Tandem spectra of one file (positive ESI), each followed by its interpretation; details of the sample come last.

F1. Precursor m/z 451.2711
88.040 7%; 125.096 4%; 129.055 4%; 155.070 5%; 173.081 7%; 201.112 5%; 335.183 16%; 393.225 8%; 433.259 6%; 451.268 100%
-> By mass alone: 129.055 C6H9O3+, 125.096 C8H13O+, 88.040 C3H6NO2+. No formula scored well. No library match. Observed at 3.6 min.

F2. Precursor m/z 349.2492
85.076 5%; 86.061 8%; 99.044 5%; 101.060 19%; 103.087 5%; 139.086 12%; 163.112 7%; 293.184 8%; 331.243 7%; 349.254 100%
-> By mass alone: 103.087 C4H11N2O+, 101.060 C5H9O2+, 99.044 C5H7O2+, 86.061 C4H8NO+, 85.076 C4H9N2+. Tentative formulas, best first: C20H33N2O3+, score 0.11. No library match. Observed at 3.6 min.

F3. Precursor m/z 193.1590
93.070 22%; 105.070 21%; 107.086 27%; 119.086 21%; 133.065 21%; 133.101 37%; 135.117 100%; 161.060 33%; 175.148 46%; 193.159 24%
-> Likely formula C13H20O ([M+H]+, ion C13H21O+). Confidence 0.80. Observed at 3.6 min.
Annotated peaks: 93.070: C7H9+; 105.070: C8H9+; 107.086: C8H11+; 119.086: C9H11+; 135.117: C10H15+; 175.148: C13H19+; 193.159: C13H21O+ precursor
Possible structures for C13H20O [M+H]+ (probability): Ionone, CC(=O)C=CC1C(C)=CCCC1(C)C, p=0.10; 1-(3-methyl-6-prop-1-en-2-ylcyclohex-2-en-1-yl)propan-2-one, C=C(C)C1CCC(C)=CC1CC(C)=O, p=0.05; pseudoionone, CC(=O)C=CC=C(C)CCC=C(C)C, p=0.04; something else, p=0.81

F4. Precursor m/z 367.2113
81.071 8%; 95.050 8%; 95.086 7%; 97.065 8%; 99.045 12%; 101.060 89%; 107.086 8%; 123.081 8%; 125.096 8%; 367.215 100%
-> Tentative formulas, best first: C20H31O6+, score 0.71. Under C20H31O6+: main product ions: 125.096 C8H13O+, 123.081 C8H11O+, 107.086 C8H11+, 101.060 C5H9O2+, 99.045 C5H7O2+, 97.065 C6H9O+, 95.086 C7H11+, 95.050 C6H7O+, 81.071 C6H9+. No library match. Observed at 3.7 min.

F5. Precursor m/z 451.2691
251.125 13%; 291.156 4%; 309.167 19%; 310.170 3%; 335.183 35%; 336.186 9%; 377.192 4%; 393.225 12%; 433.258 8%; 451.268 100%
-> Precursor loses H2O to 433.258. No formula scored well. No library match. Observed at 3.7 min.

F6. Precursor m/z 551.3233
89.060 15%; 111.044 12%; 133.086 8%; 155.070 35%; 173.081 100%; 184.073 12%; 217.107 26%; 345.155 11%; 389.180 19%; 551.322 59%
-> Tentative formulas, best first: C30H47O9+, score 0.73; C31H43N4O5+, score 0.10. Under C30H47O9+: fragments: 389.180 C18H29O9+, 345.155 C16H25O8+, 217.107 C10H17O5+, 173.081 C8H13O4+, 155.070 C8H11O3+, 111.044 C6H7O2+, 89.060 C4H9O2+. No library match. Observed at 3.7 min.

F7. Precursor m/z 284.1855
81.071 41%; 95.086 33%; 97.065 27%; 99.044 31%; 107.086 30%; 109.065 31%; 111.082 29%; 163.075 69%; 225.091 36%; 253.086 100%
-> Ion formula C15H26NO4+; adduct and structure open. A better scan would help confirm this. Much of the strong signal is not assigned to this ion. Observed at 3.7 min.

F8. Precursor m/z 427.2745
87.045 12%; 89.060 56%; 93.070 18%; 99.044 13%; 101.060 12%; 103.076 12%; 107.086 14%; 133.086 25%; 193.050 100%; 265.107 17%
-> By mass alone: 107.086 C8H11+, 103.076 C5H11O2+, 101.060 C5H9O2+, 99.044 C5H7O2+, 93.070 C7H9+, 89.060 C4H9O2+, 87.045 C4H7O2+. Commonly read as 89.060 (polyethylene glycol unit), though other structures fit. No formula scored well. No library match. Observed at 3.8 min.

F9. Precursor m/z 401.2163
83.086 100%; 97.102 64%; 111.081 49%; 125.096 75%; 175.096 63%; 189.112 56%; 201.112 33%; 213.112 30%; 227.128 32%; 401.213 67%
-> Tentative formulas, best first: C20H33O8+, score 0.89. Top candidate: [M+H]+ of C20H32O8. Under C20H33O8+: peaks explained: 227.128 C12H19O4+, 213.112 C11H17O4+, 201.112 C10H17O4+, 189.112 C9H17O4+, 175.096 C8H15O4+, 125.096 C8H13O+, 111.081 C7H11O+, 97.102 C7H13+, 83.086 C6H11+. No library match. Observed at 3.8 min.

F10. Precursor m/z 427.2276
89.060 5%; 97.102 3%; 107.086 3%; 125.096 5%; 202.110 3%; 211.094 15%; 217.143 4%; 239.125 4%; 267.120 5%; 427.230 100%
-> Ion formula probably C20H36NaO8+. Observed at 3.8 min.
Annotated peaks: 89.060: C4H9O2+; 97.102: C7H13+; 107.086: C8H11+; 125.096: C8H13O+; 211.094: C9H16NaO4+; 217.143: C11H21O4+; 239.125: C11H20NaO4+; 267.120: C12H20NaO5+; 427.230: C20H36NaO8+ precursor

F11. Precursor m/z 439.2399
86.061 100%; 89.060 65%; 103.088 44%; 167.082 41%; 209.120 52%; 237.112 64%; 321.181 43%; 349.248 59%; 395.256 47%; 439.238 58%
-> By mass alone: 89.060 C4H9O2+, 86.061 C4H8NO+. Commonly read as 89.060 (polyethylene glycol unit), though other structures fit. No formula scored well. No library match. Observed at 3.9 min.

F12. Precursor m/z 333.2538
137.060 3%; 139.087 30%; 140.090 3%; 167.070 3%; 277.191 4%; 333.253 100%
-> Ion formula probably C20H33N2O2+. Confidence 0.65. Observed at 3.9 min.
Annotated peaks: 137.060: C8H9O2+; 139.087: C7H11N2O+; 277.191: C16H25N2O2+; 333.253: C20H33N2O2+ precursor

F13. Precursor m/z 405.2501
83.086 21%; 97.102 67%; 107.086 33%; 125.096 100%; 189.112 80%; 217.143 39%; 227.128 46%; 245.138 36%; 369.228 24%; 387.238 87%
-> Ion formula probably C20H37O8+. Observed at 3.9 min.
Annotated peaks: 83.086: C6H11+; 97.102: C7H13+; 107.086: C8H11+; 125.096: C8H13O+; 189.112: C9H17O4+; 217.143: C11H21O4+; 227.128: C12H19O4+; 245.138: C12H21O5+; 369.228: C20H33O6+; 387.238: C20H35O7+

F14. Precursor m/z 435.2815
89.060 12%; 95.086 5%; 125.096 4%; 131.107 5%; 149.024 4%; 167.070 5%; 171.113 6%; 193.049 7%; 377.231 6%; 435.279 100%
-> By mass alone: 171.113 C8H15N2O2+, 95.086 C7H11+, 89.060 C4H9O2+. Commonly read as 89.060 (polyethylene glycol unit), though other structures fit. No formula scored well. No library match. Observed at 3.9 min.

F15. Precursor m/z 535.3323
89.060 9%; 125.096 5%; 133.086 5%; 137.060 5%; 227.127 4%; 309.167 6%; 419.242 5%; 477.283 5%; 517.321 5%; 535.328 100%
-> Precursor loses H2O to 517.321. By mass alone: 125.096 C8H13O+, 89.060 C4H9O2+. Commonly read as 89.060 (polyethylene glycol unit), though other structures fit. No formula scored well. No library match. Observed at 3.9 min.

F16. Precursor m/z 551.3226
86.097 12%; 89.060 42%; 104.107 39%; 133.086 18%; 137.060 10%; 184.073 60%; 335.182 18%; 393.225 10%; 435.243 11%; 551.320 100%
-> By mass alone: 104.107 C5H14NO+, 89.060 C4H9O2+, 86.097 C5H12N+. Commonly read as 104.107 (choline), 89.060 (polyethylene glycol unit), though other structures fit. No formula scored well. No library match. Observed at 4.0 min.

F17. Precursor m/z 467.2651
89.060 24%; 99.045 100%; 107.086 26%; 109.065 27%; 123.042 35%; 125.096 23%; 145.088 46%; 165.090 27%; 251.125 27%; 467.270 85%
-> By mass alone: 125.096 C8H13O+, 109.065 C7H9O+, 107.086 C8H11+, 99.045 C5H7O2+, 89.060 C4H9O2+. Commonly read as 89.060 (polyethylene glycol unit), though other structures fit. No formula scored well. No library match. Observed at 4.0 min.

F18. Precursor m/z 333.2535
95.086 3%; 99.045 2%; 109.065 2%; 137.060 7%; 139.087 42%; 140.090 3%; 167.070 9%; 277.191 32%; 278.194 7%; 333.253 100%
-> Ion formula probably C20H33N2O2+. Confidence 0.65. Observed at 4.0 min.
Annotated peaks: 95.086: C7H11+; 99.045: C5H7O2+; 109.065: C7H9O+; 137.060: C8H9O2+; 139.087: C7H11N2O+; 277.191: C16H25N2O2+; 333.253: C20H33N2O2+ precursor

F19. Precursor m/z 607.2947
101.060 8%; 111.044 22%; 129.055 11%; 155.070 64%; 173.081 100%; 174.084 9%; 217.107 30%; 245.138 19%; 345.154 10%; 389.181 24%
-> Ion formula probably C28H47O14+. Another ion of the same compound would help confirm this. Confidence 0.64. Observed at 4.0 min.
Annotated peaks: 101.060: C5H9O2+; 111.044: C6H7O2+; 129.055: C6H9O3+; 155.070: C8H11O3+; 173.081: C8H13O4+; 217.107: C10H17O5+; 245.138: C12H21O5+; 345.154: C16H25O8+; 389.181: C18H29O9+

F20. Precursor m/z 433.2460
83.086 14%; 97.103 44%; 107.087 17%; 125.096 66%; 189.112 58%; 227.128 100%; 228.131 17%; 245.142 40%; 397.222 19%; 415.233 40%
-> Probably not a sample metabolite as such: magnesium adduct ion, MgC18H39N3O5S+. Confidence 0.54. Observed at 4.1 min.

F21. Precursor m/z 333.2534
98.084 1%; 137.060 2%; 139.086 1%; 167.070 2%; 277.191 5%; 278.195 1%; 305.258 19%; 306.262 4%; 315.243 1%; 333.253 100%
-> Likely formula C20H32N2O2 ([M+H]+, ion C20H33N2O2+). Confidence 0.73. Observed at 4.1 min.
Annotated peaks: 137.060: C8H9O2+; 139.086: C7H11N2O+; 277.191: C16H25N2O2+; 305.258: C19H33N2O+; 315.243: C20H31N2O+; 333.253: C20H33N2O2+ precursor

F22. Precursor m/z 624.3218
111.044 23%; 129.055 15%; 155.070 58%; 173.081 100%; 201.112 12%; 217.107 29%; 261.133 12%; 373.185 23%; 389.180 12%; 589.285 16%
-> Likely formula C28H46O14 ([M+NH4]+, ion C28H50NO14+). Likely class: Carboxylic acids and derivatives. Confidence 0.89. Observed at 4.1 min.
Annotated peaks: 111.044: C6H7O2+; 129.055: C6H9O3+; 155.070: C8H11O3+; 173.081: C8H13O4+; 201.112: C10H17O4+; 217.107: C10H17O5+; 261.133: C12H21O6+; 373.185: C18H29O8+; 389.180: C18H29O9+; 589.285: C28H45O13+

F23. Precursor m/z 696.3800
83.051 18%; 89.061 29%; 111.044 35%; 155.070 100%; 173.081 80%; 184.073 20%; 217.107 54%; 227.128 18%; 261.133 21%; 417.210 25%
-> By mass alone: 111.044 C6H7O2+. No formula scored well. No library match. Observed at 4.1 min.

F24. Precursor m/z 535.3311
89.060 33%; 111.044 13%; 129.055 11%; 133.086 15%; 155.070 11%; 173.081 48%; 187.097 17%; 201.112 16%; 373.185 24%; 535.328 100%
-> By mass alone: 111.044 C6H7O2+, 89.060 C4H9O2+. Commonly read as 89.060 (polyethylene glycol unit), though other structures fit. No formula scored well. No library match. Observed at 4.1 min.

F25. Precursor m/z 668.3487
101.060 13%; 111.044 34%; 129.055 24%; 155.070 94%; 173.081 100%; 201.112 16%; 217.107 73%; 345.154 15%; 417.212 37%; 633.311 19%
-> Likely formula C30H50O15 ([M+NH4]+, ion C30H54NO15+). Confidence 0.84. Observed at 4.2 min.
Annotated peaks: 101.060: C5H9O2+; 111.044: C6H7O2+; 129.055: C6H9O3+; 155.070: C8H11O3+; 173.081: C8H13O4+; 201.112: C10H17O4+; 217.107: C10H17O5+; 345.154: C16H25O8+; 417.212: C20H33O9+; 633.311: C30H49O14+

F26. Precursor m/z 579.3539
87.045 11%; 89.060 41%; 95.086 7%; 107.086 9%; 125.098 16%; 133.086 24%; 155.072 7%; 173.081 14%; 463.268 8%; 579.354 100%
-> Ion formula probably C32H51O9+. A better scan would help confirm this. Confidence 0.78. Observed at 4.2 min.
Annotated peaks: 87.045: C4H7O2+; 95.086: C7H11+; 107.086: C8H11+; 173.081: C8H13O4+; 463.268: C26H39O7+; 579.354: C32H51O9+ precursor

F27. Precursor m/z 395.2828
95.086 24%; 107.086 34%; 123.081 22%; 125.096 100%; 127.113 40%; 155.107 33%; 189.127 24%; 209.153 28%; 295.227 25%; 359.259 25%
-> By mass alone: 125.096 C8H13O+, 123.081 C8H11O+, 107.086 C8H11+, 95.086 C7H11+. No formula scored well. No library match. Observed at 4.2 min.

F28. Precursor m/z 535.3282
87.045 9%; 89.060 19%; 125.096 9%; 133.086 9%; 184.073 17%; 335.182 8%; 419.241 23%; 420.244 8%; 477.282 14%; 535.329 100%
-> By mass alone: 125.096 C8H13O+, 89.060 C4H9O2+, 87.045 C4H7O2+. Commonly read as 89.060 (polyethylene glycol unit), though other structures fit. No formula scored well. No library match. Observed at 4.2 min.

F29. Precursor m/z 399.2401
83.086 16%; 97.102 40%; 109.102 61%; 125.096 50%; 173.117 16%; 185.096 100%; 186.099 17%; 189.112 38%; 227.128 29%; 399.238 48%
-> By mass alone: 125.096 C8H13O+, 109.102 C8H13+, 97.102 C7H13+, 83.086 C6H11+. No formula scored well. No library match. Observed at 4.3 min.

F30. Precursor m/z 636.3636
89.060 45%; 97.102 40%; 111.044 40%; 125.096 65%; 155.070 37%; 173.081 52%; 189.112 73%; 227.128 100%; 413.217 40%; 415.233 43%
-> By mass alone: 125.096 C8H13O+, 111.044 C6H7O2+, 97.102 C7H13+, 89.060 C4H9O2+. Commonly read as 89.060 (polyethylene glycol unit), though other structures fit. Tentative formulas, best first: C34H55NO8P+, score 0.10. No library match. Observed at 4.4 min.

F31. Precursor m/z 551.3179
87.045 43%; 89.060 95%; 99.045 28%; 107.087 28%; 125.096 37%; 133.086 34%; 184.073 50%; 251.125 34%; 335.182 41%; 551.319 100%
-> By mass alone: 125.096 C8H13O+, 99.045 C5H7O2+, 89.060 C4H9O2+, 87.045 C4H7O2+. Commonly read as 89.060 (polyethylene glycol unit), though other structures fit. No formula scored well. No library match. Observed at 4.5 min.

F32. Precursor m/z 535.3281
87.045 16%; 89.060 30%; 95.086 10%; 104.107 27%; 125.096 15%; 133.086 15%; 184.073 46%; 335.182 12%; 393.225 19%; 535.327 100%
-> By mass alone: 125.096 C8H13O+, 104.107 C5H14NO+, 95.086 C7H11+, 89.060 C4H9O2+, 87.045 C4H7O2+. Commonly read as 104.107 (choline), 89.060 (polyethylene glycol unit), though other structures fit. No formula scored well. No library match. Observed at 4.5 min.

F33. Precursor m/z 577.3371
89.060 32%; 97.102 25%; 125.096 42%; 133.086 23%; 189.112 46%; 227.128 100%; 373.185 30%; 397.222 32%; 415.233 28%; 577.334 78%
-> Tentative formulas, best first: C32H49O9+, score 0.79. Under C32H49O9+: fragment formulas: 415.233 C21H35O8+, 397.222 C21H33O7+, 373.185 C18H29O8+, 227.128 C12H19O4+, 189.112 C9H17O4+, 125.096 C8H13O+, 97.102 C7H13+. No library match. Observed at 4.5 min.

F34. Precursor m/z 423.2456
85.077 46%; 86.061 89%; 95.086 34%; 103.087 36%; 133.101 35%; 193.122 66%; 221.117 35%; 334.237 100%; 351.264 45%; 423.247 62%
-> By mass alone: 103.087 C4H11N2O+, 95.086 C7H11+, 86.061 C4H8NO+, 85.077 C4H9N2+. No formula scored well. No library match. Observed at 4.5 min.

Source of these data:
Listed for the study as a whole: Homo sapiens, environmental samples
Acquired on: Orbitrap (Q-Exactive)
Preparation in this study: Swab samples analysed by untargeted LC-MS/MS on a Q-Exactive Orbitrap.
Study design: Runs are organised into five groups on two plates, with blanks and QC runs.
Material: swab
